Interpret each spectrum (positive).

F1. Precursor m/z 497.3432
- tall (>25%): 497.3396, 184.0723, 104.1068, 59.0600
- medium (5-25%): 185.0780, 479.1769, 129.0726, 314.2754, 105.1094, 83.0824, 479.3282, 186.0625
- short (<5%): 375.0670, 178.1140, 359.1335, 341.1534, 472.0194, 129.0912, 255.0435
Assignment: Tentative composition C24H51NO7P+. What was isolated is the M+1 isotope of that ion. Estimated probability 0.81. Elutes at 14.4 min.

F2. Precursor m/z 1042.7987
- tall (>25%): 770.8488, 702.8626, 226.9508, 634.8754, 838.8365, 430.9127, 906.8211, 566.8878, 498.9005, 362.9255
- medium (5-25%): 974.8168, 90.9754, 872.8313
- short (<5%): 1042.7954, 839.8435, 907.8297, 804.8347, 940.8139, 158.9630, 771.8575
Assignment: Reads as salt cluster ion (C15H13O28F3Na15+). Estimated probability 0.73. Elutes at 16.1 min.

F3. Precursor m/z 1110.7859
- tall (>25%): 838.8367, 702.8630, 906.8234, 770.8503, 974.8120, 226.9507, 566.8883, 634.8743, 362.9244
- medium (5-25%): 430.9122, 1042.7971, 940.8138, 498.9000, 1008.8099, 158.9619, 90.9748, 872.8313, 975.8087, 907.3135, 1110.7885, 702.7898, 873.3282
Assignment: Reads as salt cluster ion (C16H12O28F6Na15+). Estimated probability 0.61. Elutes at 15.9 min.

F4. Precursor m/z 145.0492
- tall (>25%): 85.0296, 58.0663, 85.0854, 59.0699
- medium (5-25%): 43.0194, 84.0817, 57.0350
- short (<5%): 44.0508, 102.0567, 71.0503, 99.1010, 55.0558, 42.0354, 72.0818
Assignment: Mass differences fit C2H4O2 to 85.0296. Elutes at 14.6 min.

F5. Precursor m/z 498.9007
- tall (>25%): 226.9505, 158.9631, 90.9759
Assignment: Reads as salt cluster ion (C7H3O10F6Na6+). Estimated probability 0.96. Elutes at 15.8 min.

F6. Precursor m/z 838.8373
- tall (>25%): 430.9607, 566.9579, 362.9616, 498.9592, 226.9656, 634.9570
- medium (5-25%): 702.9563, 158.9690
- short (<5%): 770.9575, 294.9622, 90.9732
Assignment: Reads as salt cluster ion (C12H8O20F6Na11+). A better scan would help confirm this. Estimated probability 0.91. Elutes at 15.7 min.

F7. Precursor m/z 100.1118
- tall (>25%): 44.0494 [C2H6N+], 55.0535 [C4H7+], 57.0697 [C4H9+], 58.0651 [C3H8N+], 58.9946
- medium (5-25%): 70.0650 [C4H8N+], 42.0332 [C2H4N+], 57.0575, 72.0798 [C4H10N+]
- short (<5%): 55.0809
Assignment: Ion C6H14N+, likely [M+H]+ of C6H13N; structure open. Estimated probability 0.83. Elutes at 15.2 min.

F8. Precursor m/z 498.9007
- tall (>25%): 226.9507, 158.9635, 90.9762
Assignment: Reads as salt cluster ion (C7H3O10F6Na6+). Estimated probability 0.96. Elutes at 16.1 min.

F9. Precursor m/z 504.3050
- tall (>25%): 44.0502 [C2H6N+], 363.2903, 461.2639 [C21H43NaO7P+], 62.0613
- medium (5-25%): 443.2516 [C21H41NaO6P+], 504.3022 [C23H48NNaO7P+ precursor], 133.0845, 107.0878, 205.1886, 69.0703 [C5H9+], 57.0714, 216.0641, 216.0182, 225.1148, 125.1350
- short (<5%): 352.3067, 409.1271, 401.3103, 163.9839, 428.1328, 154.9999, 415.2663
Assignment: Tentative composition C23H48NNaO7P+. A better scan would help confirm this. Estimated probability 0.73. Elutes at 14.5 min.

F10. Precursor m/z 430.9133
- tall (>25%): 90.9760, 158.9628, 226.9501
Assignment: Reads as salt cluster ion (C6H6O12Na7+). Estimated probability 0.84. Elutes at 16.3 min.

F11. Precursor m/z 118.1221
- tall (>25%): 59.0734, 58.0653 [C3H8N+]
- medium (5-25%): 44.0497 [C2H6N+], 77.0068, 100.1123 [C6H14N+], 85.9845, 72.0810 [C4H10N+], 74.0992
- short (<5%): 100.0199, 59.9813, 102.0536, 45.0348
Assignment: [M+H]+ of C6H15NO, probably N,N-Diethylethanolamine, CCN(CC)CCO. Class: Organonitrogen compounds. Estimated probability 0.78. Elutes at 14.0 min.
Structure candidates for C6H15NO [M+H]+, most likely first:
  N,N-Diethylethanolamine, CCN(CC)CCO 0.78
  none of these 0.22

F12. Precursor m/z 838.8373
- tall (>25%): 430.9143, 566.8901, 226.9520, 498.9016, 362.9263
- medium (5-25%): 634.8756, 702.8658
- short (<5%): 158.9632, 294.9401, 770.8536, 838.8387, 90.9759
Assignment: Reads as salt cluster ion (C12H8O20F6Na11+). Estimated probability 0.92. Elutes at 16.3 min.

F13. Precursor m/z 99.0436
- tall (>25%): 53.0390 [C4H5+], 43.0187 [C2H3O+], 80.9730, 51.0227 [C4H3+], 71.0686, 69.0537
- medium (5-25%): 71.0465, 54.0332, 81.0521, 56.0471
- short (<5%): 53.0707, 71.0926
Assignment: Ion C5H7O2+, likely [M+H]+ of C5H6O2; structure open. Estimated probability 0.90. Elutes at 14.9 min.

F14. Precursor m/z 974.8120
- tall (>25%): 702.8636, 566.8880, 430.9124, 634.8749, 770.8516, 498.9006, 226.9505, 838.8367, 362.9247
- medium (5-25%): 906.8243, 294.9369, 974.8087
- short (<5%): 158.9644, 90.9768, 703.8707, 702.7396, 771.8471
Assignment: Reads as salt cluster ion (C14H14O28Na15+). Estimated probability 0.73. Elutes at 15.8 min.

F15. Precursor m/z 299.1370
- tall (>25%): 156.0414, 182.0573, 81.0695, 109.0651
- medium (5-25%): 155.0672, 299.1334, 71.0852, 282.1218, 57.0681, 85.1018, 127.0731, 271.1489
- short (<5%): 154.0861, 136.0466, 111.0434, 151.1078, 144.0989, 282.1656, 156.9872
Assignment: Fragments with one fitting formula: 109.0651 C7H9O+, 85.1018 C6H13+, 81.0695 C6H9+, 71.0852 C5H11+. Elutes at 15.1 min.

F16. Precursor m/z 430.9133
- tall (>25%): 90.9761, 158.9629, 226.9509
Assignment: Reads as salt cluster ion (C6H6O12Na7+). Estimated probability 0.84. Elutes at 15.8 min.

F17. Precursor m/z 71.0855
- tall (>25%): 41.0395 [C3H5+], 53.9950
- medium (5-25%): 54.0268
Assignment: The ion is C5H11+. Estimated probability 0.95. Elutes at 13.5 min.

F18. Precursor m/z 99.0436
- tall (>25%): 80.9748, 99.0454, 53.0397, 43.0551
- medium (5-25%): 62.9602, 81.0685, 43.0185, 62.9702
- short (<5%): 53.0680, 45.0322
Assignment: The ion is C5H7O2+. A better scan would help confirm this. Elutes at 14.5 min.

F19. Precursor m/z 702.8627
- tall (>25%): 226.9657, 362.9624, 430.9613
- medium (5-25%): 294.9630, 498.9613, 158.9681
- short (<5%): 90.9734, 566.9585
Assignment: Reads as salt cluster ion (C10H10O20Na11+). A better scan would help confirm this. Estimated probability 0.87. Elutes at 15.7 min.

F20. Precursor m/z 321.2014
- tall (>25%): 204.1228 [C9H18NO4+]
- medium (5-25%): 85.0287 [C4H5O2+], 60.0817 [C3H10N+], 145.0492 [C6H9O4+]
- short (<5%): 123.1181
Assignment: Tentative composition C14H29N2O6+. Estimated probability 0.67. Elutes at 15.3 min.

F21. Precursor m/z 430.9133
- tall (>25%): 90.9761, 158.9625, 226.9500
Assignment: Reads as salt cluster ion (C6H6O12Na7+). Estimated probability 0.84. Elutes at 15.7 min.

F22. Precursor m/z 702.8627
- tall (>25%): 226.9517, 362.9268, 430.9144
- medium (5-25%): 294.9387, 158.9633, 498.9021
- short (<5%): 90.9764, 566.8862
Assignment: Reads as salt cluster ion (C10H6O16F6Na9+). Estimated probability 0.91. Elutes at 16.3 min.

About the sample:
Organism or sample type: Homo sapiens
MS platform: 6545 Q-TOF LC/MS
Study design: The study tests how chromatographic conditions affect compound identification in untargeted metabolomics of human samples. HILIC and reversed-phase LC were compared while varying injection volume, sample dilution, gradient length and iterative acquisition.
Dose: 10 uL injection
Gradient duration: 120 min
Study: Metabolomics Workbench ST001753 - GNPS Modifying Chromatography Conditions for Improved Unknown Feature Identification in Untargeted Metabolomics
Keywords: GNPS
